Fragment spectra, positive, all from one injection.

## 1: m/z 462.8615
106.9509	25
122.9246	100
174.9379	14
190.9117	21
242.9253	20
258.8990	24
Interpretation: Reads as inorganic or metal-containing ion. It comes off at 1.8 min.

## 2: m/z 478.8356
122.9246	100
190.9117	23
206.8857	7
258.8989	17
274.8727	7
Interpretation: Reads as inorganic or metal-containing ion. It comes off at 1.8 min.

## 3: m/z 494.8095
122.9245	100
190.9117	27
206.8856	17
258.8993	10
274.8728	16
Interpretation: Reads as inorganic or metal-containing ion. It comes off at 1.8 min.

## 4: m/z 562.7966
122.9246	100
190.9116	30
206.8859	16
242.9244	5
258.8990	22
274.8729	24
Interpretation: Reads as inorganic or metal-containing ion. It comes off at 1.8 min.

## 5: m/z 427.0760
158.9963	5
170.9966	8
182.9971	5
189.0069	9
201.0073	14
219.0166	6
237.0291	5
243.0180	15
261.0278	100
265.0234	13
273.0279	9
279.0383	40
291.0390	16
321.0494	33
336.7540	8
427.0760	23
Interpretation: Losses from the precursor: C6H10O5 to 265.0234. Formula: undetermined. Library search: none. It comes off at 1.9 min.

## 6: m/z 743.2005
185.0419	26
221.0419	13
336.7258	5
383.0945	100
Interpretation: Ion formula probably C30H40NaO20+. It comes off at 3.3 min.
Assigned peaks: 383.0945 = C15H20NaO10+ | 221.0419 = C9H10NaO5+ | 185.0419 = C6H10NaO5+

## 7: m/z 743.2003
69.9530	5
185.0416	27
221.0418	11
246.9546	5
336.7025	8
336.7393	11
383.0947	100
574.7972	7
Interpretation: Ion formula probably C30H40NaO20+. It comes off at 3.4 min.
Assigned peaks: 383.0947 = C15H20NaO10+ | 246.9546 = CH4NaO13+ | 221.0418 = C9H10NaO5+ | 185.0416 = C6H10NaO5+

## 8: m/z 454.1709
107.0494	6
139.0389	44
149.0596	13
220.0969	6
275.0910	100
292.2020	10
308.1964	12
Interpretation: [M+NH4]+ of C21H24O10; probably OCC1OC(Oc2cc(O)c3c(c2)OC(c2ccc(O)cc2)C(O)C3)C(O)C(O)C1O or a near isomer. Class: Flavonoids. It comes off at 3.7 min.
Possible structures for C21H24O10 [M+NH4]+ (probability): OCC1OC(Oc2cc(O)c3c(c2)OC(c2ccc(O)cc2)C(O)C3)C(O)C(O)C1O: 0.24 | O=C(Cc1ccc(O)cc1)Cc1c(O)cc(O)cc1OC1OC(CO)C(O)C(O)C1O: 0.04 | something else: 0.72
Assigned peaks: 275.0910 = C15H15O5+ | 220.0969 = C12H14NO3+ | 149.0596 = C9H9O2+ | 139.0389 = C7H7O3+ | 107.0494 = C7H7O+

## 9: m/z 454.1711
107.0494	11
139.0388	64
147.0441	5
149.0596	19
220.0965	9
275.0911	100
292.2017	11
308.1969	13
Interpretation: [M+NH4]+ of C21H24O10; probably OCC1OC(Oc2cc(O)c3c(c2)OC(c2ccc(O)cc2)C(O)C3)C(O)C(O)C1O or a near isomer. Class: Flavonoids. It comes off at 3.8 min.
Possible structures for C21H24O10 [M+NH4]+ (probability): OCC1OC(Oc2cc(O)c3c(c2)OC(c2ccc(O)cc2)C(O)C3)C(O)C(O)C1O: 0.24 | O=C(Cc1ccc(O)cc1)Cc1c(O)cc(O)cc1OC1OC(CO)C(O)C(O)C1O: 0.04 | something else: 0.72
Assigned peaks: 275.0911 = C15H15O5+ | 220.0965 = C12H14NO3+ | 149.0596 = C9H9O2+ | 147.0441 = C9H7O2+ | 139.0388 = C7H7O3+ | 107.0494 = C7H7O+

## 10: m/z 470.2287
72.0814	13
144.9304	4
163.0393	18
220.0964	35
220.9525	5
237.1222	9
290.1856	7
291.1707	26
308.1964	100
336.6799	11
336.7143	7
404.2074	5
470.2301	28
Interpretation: Tentatively NCCCN(CCCCNC(=O)C=Cc1ccc(O)c(O)c1)C(=O)C=Cc1ccc(O)c(O)c1 or a related isomer (C25H31N3O6, [M+H]+). It comes off at 3.8 min.
Possible structures for C25H31N3O6 [M+H]+ (probability): Di-caffeoyl-spermidine, O=C(C=Cc1ccc(O)c(O)c1)NCCCCNCCCNC(=O)C=Cc1ccc(O)c(O)c1: 0.30 | NCCCCN(CCCNC(=O)C=Cc1ccc(O)c(O)c1)C(=O)C=Cc1ccc(O)c(O)c1: 0.11 | NCCCN(CCCCNC(=O)C=Cc1ccc(O)c(O)c1)C(=O)C=Cc1ccc(O)c(O)c1: 0.06 | something else: 0.53
Assigned peaks: 470.2301 = C25H32N3O6+ precursor | 404.2074 = C22H30NO6+ (loss of C3H2N2) | 308.1964 = C16H26N3O3+ | 291.1707 = C16H23N2O3+ | 290.1856 = C16H24N3O2+ | 220.0964 = C12H14NO3+ | 163.0393 = C9H7O3+ | 72.0814 = C4H10N+

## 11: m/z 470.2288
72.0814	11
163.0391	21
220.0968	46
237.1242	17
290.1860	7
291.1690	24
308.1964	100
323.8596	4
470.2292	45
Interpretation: Tentatively NCCCN(CCCCNC(=O)C=Cc1ccc(O)c(O)c1)C(=O)C=Cc1ccc(O)c(O)c1 or a related isomer (C25H31N3O6, [M+H]+). It comes off at 3.8 min.
Possible structures for C25H31N3O6 [M+H]+ (probability): Di-caffeoyl-spermidine, O=C(C=Cc1ccc(O)c(O)c1)NCCCCNCCCNC(=O)C=Cc1ccc(O)c(O)c1: 0.30 | NCCCCN(CCCNC(=O)C=Cc1ccc(O)c(O)c1)C(=O)C=Cc1ccc(O)c(O)c1: 0.11 | NCCCN(CCCCNC(=O)C=Cc1ccc(O)c(O)c1)C(=O)C=Cc1ccc(O)c(O)c1: 0.06 | something else: 0.53
Assigned peaks: 470.2292 = C25H32N3O6+ precursor | 308.1964 = C16H26N3O3+ | 290.1860 = C16H24N3O2+ | 237.1242 = C12H17N2O3+ | 220.0968 = C12H14NO3+ | 163.0391 = C9H7O3+ | 72.0814 = C4H10N+

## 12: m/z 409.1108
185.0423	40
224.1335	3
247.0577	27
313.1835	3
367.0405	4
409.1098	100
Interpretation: Ion C17H22NaO10+, likely [M+Na]+ of C17H22O10; structure open. It comes off at 3.9 min.
Possible structures for C17H22O10 [M+Na]+ (probability): Sinapic acid O-glucoside, COc1cc(C=CC(=O)O)cc(OC)c1OC1OC(CO)C(O)C(O)C1O: 0.12 | Sinapoylhexoside, COc1cc(C=CC(=O)OC2OC(CO)C(O)C(O)C2O)cc(OC)c1O: 0.08 | COOc1ccc(C=CC(=O)OC2OC(CO)C(O)C(O)C2O)cc1OC: 0.06 | something else: 0.74
Assigned peaks: 409.1098 = C17H22NaO10+ precursor | 247.0577 = C11H12NaO5+ | 185.0423 = C6H10NaO5+

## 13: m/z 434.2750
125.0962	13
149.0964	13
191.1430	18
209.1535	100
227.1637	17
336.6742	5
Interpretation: Ion C21H40NO8+, likely [M+NH4]+ of C21H36O8; structure open. It comes off at 3.9 min.
Assigned peaks: 227.1637 = C13H23O3+ | 209.1535 = C13H21O2+ | 191.1430 = C13H19O+ | 149.0964 = C10H13O+ | 125.0962 = C8H13O+

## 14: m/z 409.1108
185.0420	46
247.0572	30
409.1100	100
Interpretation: Ion C17H22NaO10+, likely [M+Na]+ of C17H22O10; structure open. It comes off at 3.9 min.
Possible structures for C17H22O10 [M+Na]+ (probability): Sinapic acid O-glucoside, COc1cc(C=CC(=O)O)cc(OC)c1OC1OC(CO)C(O)C(O)C1O: 0.12 | Sinapoylhexoside, COc1cc(C=CC(=O)OC2OC(CO)C(O)C(O)C2O)cc(OC)c1O: 0.07 | COOc1ccc(C=CC(=O)OC2OC(CO)C(O)C(O)C2O)cc1OC: 0.05 | something else: 0.76
Assigned peaks: 409.1100 = C17H22NaO10+ precursor | 247.0572 = C11H12NaO5+ | 185.0420 = C6H10NaO5+

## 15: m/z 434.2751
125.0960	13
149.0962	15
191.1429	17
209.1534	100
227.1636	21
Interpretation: Ion C21H40NO8+, likely [M+NH4]+ of C21H36O8; structure open. It comes off at 3.9 min.
Assigned peaks: 227.1636 = C13H23O3+ | 209.1534 = C13H21O2+ | 191.1429 = C13H19O+ | 149.0962 = C10H13O+ | 125.0960 = C8H13O+

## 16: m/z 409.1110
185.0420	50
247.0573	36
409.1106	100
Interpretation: Ion C17H22NaO10+, likely [M+Na]+ of C17H22O10; structure open. It comes off at 3.9 min.
Possible structures for C17H22O10 [M+Na]+ (probability): COOc1ccc(C=CC(=O)OC2OC(CO)C(O)C(O)C2O)cc1OC: 0.07 | Sinapic acid O-glucoside, COc1cc(C=CC(=O)O)cc(OC)c1OC1OC(CO)C(O)C(O)C1O: 0.06 | Sinapoylhexoside, COc1cc(C=CC(=O)OC2OC(CO)C(O)C(O)C2O)cc(OC)c1O: 0.05 | something else: 0.82
Assigned peaks: 409.1106 = C17H22NaO10+ precursor | 247.0573 = C11H12NaO5+ | 185.0420 = C6H10NaO5+

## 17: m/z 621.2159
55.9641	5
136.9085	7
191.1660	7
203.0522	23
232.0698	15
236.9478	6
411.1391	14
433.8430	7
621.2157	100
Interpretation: Ion formula probably C28H38NaO14+. It comes off at 4.0 min.

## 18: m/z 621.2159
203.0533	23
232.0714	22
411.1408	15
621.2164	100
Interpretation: Tentatively COc1cc(C(OC2OC(CO)C(O)C(O)C2O)C(CO)Oc2c(OC)cc(C=CCO)cc2OC)cc(OC)c1O or a related isomer (C28H38O14, [M+Na]+). It comes off at 4.0 min.
Possible structures for C28H38O14 [M+Na]+ (probability): COc1cc(C(OC2OC(CO)C(O)C(O)C2O)C(CO)Oc2c(OC)cc(C=CCO)cc2OC)cc(OC)c1O: 0.41 | COc1cc(C(O)C(COC2OC(CO)C(O)C(O)C2O)Oc2c(OC)cc(CC=CO)cc2OC)cc(OC)c1O: 0.10 | COc1cc(C(O)C(COC2C(O)OC(CO)C(O)C2O)Oc2c(OC)cc(C=CCO)cc2OC)cc(OC)c1O: 0.04 | something else: 0.45
Assigned peaks: 621.2164 = C28H38NaO14+ precursor | 411.1408 = C21H24NaO7+ | 232.0714 = C11H13NaO4+• | 203.0533 = C6H12NaO6+

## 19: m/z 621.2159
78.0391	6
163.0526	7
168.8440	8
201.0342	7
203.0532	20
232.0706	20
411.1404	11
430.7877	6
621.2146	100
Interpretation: Tentatively COc1cc(C(OC2OC(CO)C(O)C(O)C2O)C(CO)Oc2c(OC)cc(C=CCO)cc2OC)cc(OC)c1O or a related isomer (C28H38O14, [M+Na]+). It comes off at 4.0 min.
Possible structures for C28H38O14 [M+Na]+ (probability): COc1cc(C(OC2OC(CO)C(O)C(O)C2O)C(CO)Oc2c(OC)cc(C=CCO)cc2OC)cc(OC)c1O: 0.41 | COc1cc(C(O)C(COC2OC(CO)C(O)C(O)C2O)Oc2c(OC)cc(CC=CO)cc2OC)cc(OC)c1O: 0.10 | COc1cc(C(O)C(COC2C(O)OC(CO)C(O)C2O)Oc2c(OC)cc(C=CCO)cc2OC)cc(OC)c1O: 0.04 | something else: 0.45
Assigned peaks: 621.2146 = C28H38NaO14+ precursor | 411.1404 = C21H24NaO7+ | 232.0706 = C11H13NaO4+• | 203.0532 = C6H12NaO6+

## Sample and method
Source: Goeppertia ornata
MS platform: Orbitrap Fusion
Material: stem
Setting: botanical garden, adult live plants
Title: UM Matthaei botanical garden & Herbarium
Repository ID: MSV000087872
